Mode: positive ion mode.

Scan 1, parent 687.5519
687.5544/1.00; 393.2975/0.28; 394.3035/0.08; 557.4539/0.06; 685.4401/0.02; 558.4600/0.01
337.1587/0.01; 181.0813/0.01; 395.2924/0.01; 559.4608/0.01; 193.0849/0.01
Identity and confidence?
Tentative composition C41H76NaO6+. This ion alone may not settle the call. Estimated probability 0.72. RT 8.6 min.
Fragment ions: 393.2975 = C22H42NaO4+; 557.4539 = C34H62NaO4+; 687.5544 = C41H76NaO6+ (precursor)

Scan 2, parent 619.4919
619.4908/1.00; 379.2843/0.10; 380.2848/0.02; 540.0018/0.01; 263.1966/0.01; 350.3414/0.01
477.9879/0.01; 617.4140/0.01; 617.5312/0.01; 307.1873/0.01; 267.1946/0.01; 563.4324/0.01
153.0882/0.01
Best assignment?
C36H68NaO6+; most likely C36H68O6 as [M+Na]+. No structure assigned. This scan alone may not settle the call. Estimated probability 0.78. RT 8.5 min.
Fragment ions: 153.0882 = C7H14NaO2+; 307.1873 = C16H28NaO4+; 379.2843 = C23H39O4+; 619.4908 = C36H68NaO6+ (precursor)

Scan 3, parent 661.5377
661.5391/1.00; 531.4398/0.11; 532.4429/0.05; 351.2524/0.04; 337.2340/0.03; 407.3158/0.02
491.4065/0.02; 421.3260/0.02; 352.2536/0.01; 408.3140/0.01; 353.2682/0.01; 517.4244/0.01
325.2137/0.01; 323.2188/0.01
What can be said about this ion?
Tentative composition C39H74NaO6+. RT 9.2 min.
Fragment ions: 323.2188 = C17H32NaO4+; 337.2340 = C18H34NaO4+; 407.3158 = C25H43O4+; 491.4065 = C29H56NaO4+; 517.4244 = C31H58NaO4+; 531.4398 = C32H60NaO4+; 661.5391 = C39H74NaO6+ (precursor)

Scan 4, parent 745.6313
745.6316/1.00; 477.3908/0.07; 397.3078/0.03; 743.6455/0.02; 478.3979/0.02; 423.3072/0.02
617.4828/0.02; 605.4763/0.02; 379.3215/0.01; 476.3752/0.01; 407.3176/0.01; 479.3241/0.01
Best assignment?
Tentative composition C45H86NaO6+. Estimated probability 0.51. RT 8.6 min.
Fragment ions: 379.3215 = C24H43O3+; 407.3176 = C25H43O4+; 423.3072 = C23H44NaO5+; 477.3908 = C28H54NaO4+; 605.4763 = C35H66NaO6+; 745.6316 = C45H86NaO6+ (precursor)

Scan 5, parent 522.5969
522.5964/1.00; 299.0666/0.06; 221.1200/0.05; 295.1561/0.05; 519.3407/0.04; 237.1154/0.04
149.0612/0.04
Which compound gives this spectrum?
Tentative composition C36H76N+. RT 9.3 min.

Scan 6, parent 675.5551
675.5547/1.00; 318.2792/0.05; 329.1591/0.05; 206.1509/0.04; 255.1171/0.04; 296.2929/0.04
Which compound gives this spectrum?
Tentative composition C40H76NaO6+. This scan alone may not settle the call. RT 9.4 min.

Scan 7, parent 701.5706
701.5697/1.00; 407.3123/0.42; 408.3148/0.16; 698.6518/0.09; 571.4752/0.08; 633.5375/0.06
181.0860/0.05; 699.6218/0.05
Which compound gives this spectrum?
Tentative composition C42H78NaO6+. RT 9.4 min.
Fragment ions: 181.0860 = C10H13O3+; 407.3123 = C23H44NaO4+; 701.5697 = C42H78NaO6+ (precursor)

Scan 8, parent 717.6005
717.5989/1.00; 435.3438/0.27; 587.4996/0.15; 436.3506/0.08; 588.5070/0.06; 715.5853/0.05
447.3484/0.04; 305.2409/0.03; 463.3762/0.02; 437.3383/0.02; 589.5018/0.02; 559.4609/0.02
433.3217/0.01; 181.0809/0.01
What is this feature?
Tentative composition C43H82NaO6+. This scan alone may not settle the call. Estimated probability 0.87. RT 9.1 min.
Fragment ions: 435.3438 = C25H48NaO4+; 463.3762 = C27H52NaO4+; 587.4996 = C36H68NaO4+; 717.5989 = C43H82NaO6+ (precursor)

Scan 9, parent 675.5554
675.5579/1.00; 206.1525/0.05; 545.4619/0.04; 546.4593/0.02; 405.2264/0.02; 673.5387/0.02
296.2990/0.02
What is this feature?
Tentative composition C40H76NaO6+. This scan alone may not settle the call. RT 9.4 min.

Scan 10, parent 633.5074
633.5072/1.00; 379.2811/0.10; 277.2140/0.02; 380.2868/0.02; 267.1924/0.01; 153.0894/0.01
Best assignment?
Tentative composition C37H70NaO6+. This scan alone may not settle the call. Estimated probability 0.83. RT 8.8 min.
Fragment ions: 153.0894 = C7H14NaO2+; 267.1924 = C14H28NaO3+; 277.2140 = C16H30NaO2+; 379.2811 = C21H40NaO4+; 633.5072 = C37H70NaO6+ (precursor)

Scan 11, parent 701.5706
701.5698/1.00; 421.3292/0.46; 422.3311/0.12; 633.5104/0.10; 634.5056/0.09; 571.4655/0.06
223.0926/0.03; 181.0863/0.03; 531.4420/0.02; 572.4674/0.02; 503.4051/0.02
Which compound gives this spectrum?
Tentative composition C44H77O6+. This scan alone may not settle the call. RT 8.7 min.

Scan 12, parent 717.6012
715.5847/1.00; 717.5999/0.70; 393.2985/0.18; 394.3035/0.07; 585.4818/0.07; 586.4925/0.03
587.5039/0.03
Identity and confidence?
Tentative composition C43H82NaO6+. RT 9.1 min.

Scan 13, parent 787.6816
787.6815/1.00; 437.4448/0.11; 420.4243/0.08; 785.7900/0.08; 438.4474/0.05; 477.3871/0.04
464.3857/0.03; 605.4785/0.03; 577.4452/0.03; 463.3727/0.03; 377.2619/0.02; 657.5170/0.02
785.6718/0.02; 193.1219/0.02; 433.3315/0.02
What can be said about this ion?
Tentative composition C50H91O6+. RT 8.9 min.

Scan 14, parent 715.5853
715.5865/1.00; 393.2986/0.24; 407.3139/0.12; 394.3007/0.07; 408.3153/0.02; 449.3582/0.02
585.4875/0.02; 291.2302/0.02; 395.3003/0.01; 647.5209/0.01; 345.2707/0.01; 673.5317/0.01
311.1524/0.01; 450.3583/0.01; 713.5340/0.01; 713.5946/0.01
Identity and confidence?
Tentative composition C45H79O6+. RT 9.2 min.
Fragment ions: 393.2986 = C24H41O4+; 585.4875 = C38H65O4+; 715.5865 = C45H79O6+ (precursor)

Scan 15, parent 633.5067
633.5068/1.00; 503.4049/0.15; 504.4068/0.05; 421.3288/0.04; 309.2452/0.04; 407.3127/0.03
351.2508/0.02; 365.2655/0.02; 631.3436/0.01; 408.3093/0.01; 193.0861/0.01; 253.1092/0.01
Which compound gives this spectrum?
Tentative composition C37H70NaO6+. This scan alone may not settle the call. RT 8.7 min.

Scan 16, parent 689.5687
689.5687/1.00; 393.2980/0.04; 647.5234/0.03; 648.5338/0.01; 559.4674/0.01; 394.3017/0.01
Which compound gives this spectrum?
C41H78NaO6+; most likely C41H78O6 as [M+Na]+. No structure assigned. Class: Glycerolipids. This scan alone may not settle the call. Estimated probability 0.88. RT 9.1 min.
Fragment ions: 393.2980 = C22H42NaO4+; 647.5234 = C38H72NaO6+ (loss of C3H6); 689.5687 = C41H78NaO6+ (precursor)

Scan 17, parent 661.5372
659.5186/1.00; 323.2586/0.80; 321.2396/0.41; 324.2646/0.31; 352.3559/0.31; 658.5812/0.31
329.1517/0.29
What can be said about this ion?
Tentative composition C39H74NaO6+. This scan alone may not settle the call. RT 8.5 min.

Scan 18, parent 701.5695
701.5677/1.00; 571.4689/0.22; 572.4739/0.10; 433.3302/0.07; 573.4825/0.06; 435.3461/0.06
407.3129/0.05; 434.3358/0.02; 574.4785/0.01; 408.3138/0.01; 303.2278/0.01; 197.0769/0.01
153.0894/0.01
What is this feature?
Tentative composition C42H78NaO6+. RT 9.3 min.
Fragment ions: 153.0894 = C7H14NaO2+; 407.3129 = C23H44NaO4+; 571.4689 = C35H64NaO4+; 701.5677 = C42H78NaO6+ (precursor)

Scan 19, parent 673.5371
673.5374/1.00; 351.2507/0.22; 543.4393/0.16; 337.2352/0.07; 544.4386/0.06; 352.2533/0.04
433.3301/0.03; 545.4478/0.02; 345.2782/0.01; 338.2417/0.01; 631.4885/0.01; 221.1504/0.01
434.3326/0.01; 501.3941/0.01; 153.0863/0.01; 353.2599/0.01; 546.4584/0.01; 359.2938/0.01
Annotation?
Tentative composition C42H73O6+. This scan alone may not settle the call. RT 8.5 min.

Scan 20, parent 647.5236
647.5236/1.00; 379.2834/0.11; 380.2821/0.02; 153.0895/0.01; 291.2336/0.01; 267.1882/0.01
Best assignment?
Tentative composition C38H72NaO6+. RT 9.4 min.
Fragment ions: 153.0895 = C7H14NaO2+; 647.5236 = C38H72NaO6+ (precursor)

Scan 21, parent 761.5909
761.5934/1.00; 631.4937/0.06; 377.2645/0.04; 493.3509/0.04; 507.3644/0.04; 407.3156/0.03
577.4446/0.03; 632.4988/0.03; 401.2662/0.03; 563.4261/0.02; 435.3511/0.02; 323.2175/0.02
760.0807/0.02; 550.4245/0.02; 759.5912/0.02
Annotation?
Tentative composition C44H82NaO8+. Estimated probability 0.58. RT 8.8 min.
Fragment ions: 401.2662 = C23H38NaO4+; 507.3644 = C28H52NaO6+; 550.4245 = C33H58O6+•; 631.4937 = C37H68NaO6+

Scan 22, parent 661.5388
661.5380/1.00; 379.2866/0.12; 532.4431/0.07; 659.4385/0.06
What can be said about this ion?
Tentative composition C39H74NaO6+. This scan alone may not settle the call. RT 9.4 min.

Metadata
Mass spectrometer: maXis
Method: LC-MS/MS, maXis Q-ToF, positive mode
Material: synthetic acyl ester mixture with fatty acid C7:0
Run type: standard
Title: Synthetic mixtures of acyl esters
MassIVE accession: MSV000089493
